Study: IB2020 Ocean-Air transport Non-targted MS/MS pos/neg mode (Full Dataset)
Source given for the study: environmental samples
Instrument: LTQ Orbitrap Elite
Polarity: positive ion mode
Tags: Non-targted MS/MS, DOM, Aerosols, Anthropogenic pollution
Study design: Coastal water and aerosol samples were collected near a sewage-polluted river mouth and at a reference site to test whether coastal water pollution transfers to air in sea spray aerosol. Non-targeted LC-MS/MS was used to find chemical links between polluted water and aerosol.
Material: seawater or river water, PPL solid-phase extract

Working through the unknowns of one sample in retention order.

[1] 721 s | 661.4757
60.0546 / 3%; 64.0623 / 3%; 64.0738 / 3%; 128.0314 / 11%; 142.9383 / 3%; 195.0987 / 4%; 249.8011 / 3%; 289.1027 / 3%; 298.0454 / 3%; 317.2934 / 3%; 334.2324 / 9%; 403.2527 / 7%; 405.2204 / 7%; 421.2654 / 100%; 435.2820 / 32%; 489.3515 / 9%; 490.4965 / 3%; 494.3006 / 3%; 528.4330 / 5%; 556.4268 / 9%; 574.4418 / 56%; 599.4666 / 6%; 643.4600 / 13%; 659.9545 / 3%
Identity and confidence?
[M+Na]+ of C36H66N2O7; a weak lead is CC(C)CCCCCCCC=CCCC(=O)OC(CCCCCCCCCCC(C)C)CC(=O)NCC(=O)NC(CO)C(=O)O or something close to it.
Structure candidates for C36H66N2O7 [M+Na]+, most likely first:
- CC(C)CCCCCCCC=CCCC(=O)OC(CCCCCCCCCCC(C)C)CC(=O)NCC(=O)NC(CO)C(=O)O, p=51%
- CCCCCC=CCCCCCCCC(=O)OC(CCCCCCCC)CCCCCCC(=O)NCC(=O)NC(CO)C(=O)O, p=13%
- not listed, p=36%
Annotated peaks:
- 128.0314 C3H7NNaO3+
- 195.0987 C9H16NaO3+
- 334.2324 C18H33NNaO3+
- 421.2654 C21H38N2NaO5+

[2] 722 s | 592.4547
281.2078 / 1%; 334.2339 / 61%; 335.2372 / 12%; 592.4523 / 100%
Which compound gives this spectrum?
C33H63NNaO6+; most likely C33H63NO6 as [M+Na]+. No structure assigned.
Structure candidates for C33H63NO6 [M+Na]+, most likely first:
- CC(C)CCCCCCCCCCC(CC(=O)NCC(=O)O)OC(=O)CC(O)CCCCCCCCCC(C)C (in silico), p=12%
- COC(=O)CNC(=O)CC(CCCCCCCCCC(C)C)OC(=O)CC(O)CCCCCCCCCC(C)C (in silico), p=5%
- not listed, p=83%
Annotated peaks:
- 334.2339 C18H33NNaO3+
- 592.4523 precursor

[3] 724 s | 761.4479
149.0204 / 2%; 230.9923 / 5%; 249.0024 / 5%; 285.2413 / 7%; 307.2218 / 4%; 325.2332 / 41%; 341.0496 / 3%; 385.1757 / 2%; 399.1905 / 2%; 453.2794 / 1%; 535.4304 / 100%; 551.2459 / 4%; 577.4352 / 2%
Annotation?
Tentatively the lipid SQDG 28:0 (C37H70O12S, [M+Na]+).
Annotated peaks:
- 230.9923 C6H8NaO6S+
- 285.2413 C17H33O3+
- 307.2218 C17H32NaO3+
- 325.2332 C17H34NaO4+
- 535.4304 C31H60NaO5+

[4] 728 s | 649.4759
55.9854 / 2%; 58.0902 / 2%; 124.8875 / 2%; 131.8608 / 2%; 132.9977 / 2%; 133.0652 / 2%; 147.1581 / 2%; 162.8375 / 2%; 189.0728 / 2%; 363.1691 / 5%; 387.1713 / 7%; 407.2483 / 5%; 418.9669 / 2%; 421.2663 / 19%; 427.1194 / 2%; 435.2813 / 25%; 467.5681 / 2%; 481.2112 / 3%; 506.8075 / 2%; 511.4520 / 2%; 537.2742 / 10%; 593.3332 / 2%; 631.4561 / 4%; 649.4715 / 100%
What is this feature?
C35H66N2NaO7+; most likely C35H66N2O7 as [M+Na]+. No structure assigned. Likely class: Carboxylic acids and derivatives. This scan alone may not settle the call.
Structure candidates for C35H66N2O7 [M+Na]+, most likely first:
- NAGlySer 14:0/16:0, CCCCCCCCCCCCCC(=O)OC(CCCCCCCC)CCCCCCC(=O)NCC(=O)NC(CO)C(=O)O, p=6%
- CC(C)CCCCCCCCCCCC(=O)OC(CCCCCCCCCC(C)C)CC(=O)NCC(=O)NC(CO)C(=O)O (in silico), p=5%
- CCCCCCCCCCCCCCC(=O)OC(CCCCCCC)CCCCCCC(=O)NCC(=O)NC(CO)C(=O)O, p=5%
- CC(C)CCCCCCCCCCC(=O)OC(CCCCCCCCCCC(C)C)CC(=O)NCC(=O)NC(CO)C(=O)O (in silico), p=3%
- not listed, p=81%
Annotated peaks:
- 189.0728 C6H14NaO5+
- 407.2483 C20H36N2NaO5+
- 421.2663 C21H38N2NaO5+
- 435.2813 C22H40N2NaO5+
- 649.4715 precursor

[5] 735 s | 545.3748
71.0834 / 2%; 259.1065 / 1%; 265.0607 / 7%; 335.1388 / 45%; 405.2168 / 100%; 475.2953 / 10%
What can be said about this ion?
C33H54O4P+; most likely C33H53O4P as [M+H]+. No structure assigned.
Structure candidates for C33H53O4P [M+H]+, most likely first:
- CCC(C)(C)c1ccc(OP(=O)(OC)Oc2ccc(C(C)(C)CC)cc2C(C)(C)CC)c(C(C)(C)CC)c1 (in silico), p=17%
- not listed, p=83%
Annotated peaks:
- 265.0607 C13H14O4P+
- 335.1388 C18H24O4P+
- 405.2168 C23H34O4P+ (loss of C10H20)
- 475.2953 C28H44O4P+ (loss of C5H10)

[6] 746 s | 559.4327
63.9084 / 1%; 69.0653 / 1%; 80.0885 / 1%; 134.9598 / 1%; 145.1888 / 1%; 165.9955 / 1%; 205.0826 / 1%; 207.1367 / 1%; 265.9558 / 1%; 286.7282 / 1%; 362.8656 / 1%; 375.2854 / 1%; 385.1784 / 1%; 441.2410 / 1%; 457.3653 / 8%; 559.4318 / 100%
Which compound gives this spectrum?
Best ion formula, uncertain: C33H60NaO5+.
Structure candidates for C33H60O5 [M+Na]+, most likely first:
- 2-hexyl-3-hydroxy-5-(oxan-2-yloxy)docosa-13,16-dienoic acid, CCCCCC=CCC=CCCCCCCCC(CC(O)C(CCCCCC)C(=O)O)OC1CCCCO1, p=12%
- not listed, p=88%
Annotated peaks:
- 205.0826 C10H14NaO3+
- 207.1367 C13H19O2+
- 375.2854 C22H40NaO3+ (loss of C11H20O2)
- 457.3653 C30H49O3+ (loss of C3H11NaO2)
- 559.4318 precursor

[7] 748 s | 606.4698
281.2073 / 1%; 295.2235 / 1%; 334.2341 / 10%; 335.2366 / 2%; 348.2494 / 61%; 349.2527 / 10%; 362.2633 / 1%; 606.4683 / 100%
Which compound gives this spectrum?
Best ion formula, uncertain: C34H65NNaO6+.
Annotated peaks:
- 334.2341 C18H33NNaO3+
- 348.2494 C19H35NNaO3+
- 606.4683 precursor

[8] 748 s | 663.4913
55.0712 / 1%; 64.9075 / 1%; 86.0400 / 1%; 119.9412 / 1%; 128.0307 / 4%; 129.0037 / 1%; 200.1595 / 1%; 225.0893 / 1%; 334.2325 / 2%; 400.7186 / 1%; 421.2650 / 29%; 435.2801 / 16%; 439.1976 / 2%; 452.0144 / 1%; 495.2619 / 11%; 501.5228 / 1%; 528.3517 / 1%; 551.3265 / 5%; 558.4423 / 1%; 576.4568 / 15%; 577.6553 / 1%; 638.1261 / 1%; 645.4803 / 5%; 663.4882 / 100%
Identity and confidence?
[M+Na]+ of C36H68N2O7; a weak lead is Topostin D (D640), CCCCCCCCCCCCCC(CC(=O)NCC(=O)NC(CO)C(=O)O)OC(=O)CCCCCCCCCCCC(C)C or something close to it.
Structure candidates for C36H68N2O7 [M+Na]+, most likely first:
- CC(C)CCCCCCCCCCCC(=O)OC(CCCCCCCCCCC(C)C)CC(=O)NCC(=O)NC(CO)C(=O)O, p=30%
- Topostin D (D640), CCCCCCCCCCCCCC(CC(=O)NCC(=O)NC(CO)C(=O)O)OC(=O)CCCCCCCCCCCC(C)C, p=7%
- NAGlySer 15:0/16:0, CCCCCCCCCCCCCCC(=O)OC(CCCCCCCC)CCCCCCC(=O)NCC(=O)NC(CO)C(=O)O, p=5%
- CC(C)CCCCCCCCCCCC(CC(=O)NCC(=O)NC(CO)C(=O)O)OC(=O)CCCCCCCCCCC(C)C (in silico), p=4%
- not listed, p=54%
Annotated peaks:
- 128.0307 C3H7NNaO3+
- 225.0893 C15H13O2+
- 334.2325 C18H33NNaO3+
- 421.2650 C21H38N2NaO5+
- 435.2801 C22H40N2NaO5+
- 576.4568 C33H63NNaO5+ (loss of C3H5NO2)
- 663.4882 precursor

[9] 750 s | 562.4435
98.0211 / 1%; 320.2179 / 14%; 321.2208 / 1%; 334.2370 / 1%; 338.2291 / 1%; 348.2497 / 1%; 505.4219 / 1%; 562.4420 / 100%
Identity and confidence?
C32H61NNaO5+; most likely C32H61NO5 as [M+Na]+. No structure assigned. Likely class: Carboxylic acids and derivatives.
Structure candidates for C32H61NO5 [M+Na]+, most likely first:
- CC(C)CCCCCCCCCCCC(=O)OC(CCCCCCCCCC(C)C)CC(=O)NCC(=O)O, p=30%
- 2-(8-pentadecanoyloxypentadecanoylamino)acetic acid, CCCCCCCCCCCCCCC(=O)OC(CCCCCCC)CCCCCCC(=O)NCC(=O)O, p=8%
- CCCCCCCCCCCCC(CC(=O)NCC(=O)O)OC(=O)CCCCCCCCCCCC(C)C (in silico), p=4%
- CC(C)CCCCCCCCCCC(=O)OC(CCCCCCCCCCC(C)C)CC(=O)NCC(=O)O, p=3%
- not listed, p=55%
Annotated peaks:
- 320.2179 C17H31NNaO3+
- 338.2291 C17H33NNaO4+
- 505.4219 C32H57O4+ (loss of H4NNaO)
- 562.4420 precursor

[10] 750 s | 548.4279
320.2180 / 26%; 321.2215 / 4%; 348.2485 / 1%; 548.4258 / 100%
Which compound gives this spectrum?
C31H59NNaO5+; most likely C31H59NO5 as [M+Na]+. No structure assigned.
Structure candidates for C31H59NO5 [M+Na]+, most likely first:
- 2-(8-tetradecanoyloxypentadecanoylamino)acetic acid, CCCCCCCCCCCCCC(=O)OC(CCCCCCC)CCCCCCC(=O)NCC(=O)O, p=18%
- 5-dodecoxy-5-oxo-2-(tetradecanoylamino)pentanoic acid, CCCCCCCCCCCCCC(=O)NC(CCC(=O)OCCCCCCCCCCCC)C(=O)O, p=5%
- CC(C)CCCCCCCCCCC(=O)OC(CCCCCCCCCC(C)C)CC(=O)NCC(=O)O (in silico), p=5%
- CCCCCCCCCCCCCC(=O)OC(CCCCCCCCCCCC)CC(=O)NCC(=O)O (in silico), p=4%
- not listed, p=68%
Annotated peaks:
- 320.2180 C17H31NNaO3+
- 548.4258 precursor

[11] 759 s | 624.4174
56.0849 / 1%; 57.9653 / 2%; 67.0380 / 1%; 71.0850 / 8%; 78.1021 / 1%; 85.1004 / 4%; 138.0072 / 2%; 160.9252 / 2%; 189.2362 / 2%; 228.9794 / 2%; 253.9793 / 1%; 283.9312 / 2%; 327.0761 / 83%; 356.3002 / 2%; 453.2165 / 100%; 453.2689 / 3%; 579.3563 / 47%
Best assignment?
Precursor loses C2H7N to 579.3563. Low-mass fragments fit 71.0850 C5H11+.

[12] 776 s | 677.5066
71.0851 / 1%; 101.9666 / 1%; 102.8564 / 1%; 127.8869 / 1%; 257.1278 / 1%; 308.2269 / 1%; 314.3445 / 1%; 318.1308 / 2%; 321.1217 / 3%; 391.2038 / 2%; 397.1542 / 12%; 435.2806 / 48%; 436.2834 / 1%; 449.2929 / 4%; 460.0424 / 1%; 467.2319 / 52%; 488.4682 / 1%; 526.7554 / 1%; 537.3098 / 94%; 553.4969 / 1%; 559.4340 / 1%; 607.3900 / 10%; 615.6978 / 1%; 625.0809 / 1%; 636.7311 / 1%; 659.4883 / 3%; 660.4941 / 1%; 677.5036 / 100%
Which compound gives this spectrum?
Composition C37H70N2NaO7+; not identified further. This scan alone may not settle the call. Some main peaks are unassigned, so the spectrum may be mixed.

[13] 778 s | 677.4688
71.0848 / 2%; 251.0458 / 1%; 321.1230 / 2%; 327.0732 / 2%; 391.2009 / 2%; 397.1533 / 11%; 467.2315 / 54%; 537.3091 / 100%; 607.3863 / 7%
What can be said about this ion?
Best ion formula, uncertain: C43H66O4P+.
Structure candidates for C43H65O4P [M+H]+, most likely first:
- CCC(C)(C)c1ccc(OP(=O)(Oc2ccc(C(C)(C)CC)cc2C(C)(C)CC)Oc2ccc(C(C)(C)CC)cc2C(C)(C)CC)cc1 (in silico), p=17%
- not listed, p=83%
Annotated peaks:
- 397.1533 C23H26O4P+
- 467.2315 C28H36O4P+
- 537.3091 C33H46O4P+ (loss of C10H20)
- 607.3863 C38H56O4P+ (loss of C5H10)

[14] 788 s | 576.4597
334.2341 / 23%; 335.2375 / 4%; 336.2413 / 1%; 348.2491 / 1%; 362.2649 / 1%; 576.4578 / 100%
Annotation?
[M+Na]+ of C33H63NO5; probably NAGly 15:0/16:0, CCCCCCCCCCCCCCC(=O)OC(CCCCCCCC)CCCCCCC(=O)NCC(=O)O or a near isomer.
Structure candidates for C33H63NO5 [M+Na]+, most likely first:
- Topostin B-553, CCCCCCCCCCCCCC(CC(=O)NCC(=O)O)OC(=O)CCCCCCCCCCCC(C)C, p=29%
- NAGly 15:0/16:0, CCCCCCCCCCCCCCC(=O)OC(CCCCCCCC)CCCCCCC(=O)NCC(=O)O, p=26%
- CC(C)CCCCCCCCCCCC(=O)OC(CCCCCCCCCCC(C)C)CC(=O)NCC(=O)O, p=8%
- CC(C)CCCCCCCCCCCC(CC(=O)NCC(=O)O)OC(=O)CCCCCCCCCCC(C)C, p=5%
- not listed, p=32%
Annotated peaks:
- 334.2341 C18H33NNaO3+
- 576.4578 precursor

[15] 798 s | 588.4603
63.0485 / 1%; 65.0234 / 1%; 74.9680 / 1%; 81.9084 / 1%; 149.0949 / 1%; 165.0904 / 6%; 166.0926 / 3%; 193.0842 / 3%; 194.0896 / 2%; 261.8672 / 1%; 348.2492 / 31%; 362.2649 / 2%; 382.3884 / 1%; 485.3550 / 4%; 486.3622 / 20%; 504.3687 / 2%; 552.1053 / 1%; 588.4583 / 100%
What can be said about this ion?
C34H63NNaO5+; most likely C34H63NO5 as [M+Na]+. No structure assigned. This scan alone may not settle the call.
Structure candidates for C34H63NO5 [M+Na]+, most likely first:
- CC(C)CCCCCCCC=CCCC(=O)OC(CCCCCCCCCCCC(C)C)CC(=O)NCC(=O)O, p=26%
- CCCCCC=CCCCCCCCC(=O)OC(CCCCCCCC)CCCCCCCC(=O)NCC(=O)O, p=11%
- 2-[9-[(Z)-tetradec-9-enoyl]oxyoctadecanoylamino]acetic acid, CCCCC=CCCCCCCCC(=O)OC(CCCCCCCCC)CCCCCCCC(=O)NCC(=O)O, p=3%
- not listed, p=60%
Annotated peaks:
- 149.0949 C10H13O+
- 165.0904 C10H13O2+
- 193.0842 C11H13O3+
- 348.2492 C19H35NNaO3+
- 362.2649 C20H37NNaO3+
- 588.4583 precursor

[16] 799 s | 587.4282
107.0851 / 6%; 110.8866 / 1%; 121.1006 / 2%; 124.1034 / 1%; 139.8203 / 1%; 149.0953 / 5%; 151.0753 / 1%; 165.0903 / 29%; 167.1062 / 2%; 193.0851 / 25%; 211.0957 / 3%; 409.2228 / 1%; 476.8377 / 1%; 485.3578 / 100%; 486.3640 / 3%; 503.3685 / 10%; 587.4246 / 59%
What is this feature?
C34H60NaO6+; most likely C34H60O6 as [M+Na]+. No structure assigned.
Annotated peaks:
- 107.0851 C8H11+
- 149.0953 C10H13O+
- 165.0903 C10H13O2+
- 193.0851 C11H13O3+
- 485.3578 C29H50NaO4+ (loss of C5H10O2)
- 503.3685 C29H52NaO5+ (loss of C5H8O)
- 587.4246 precursor
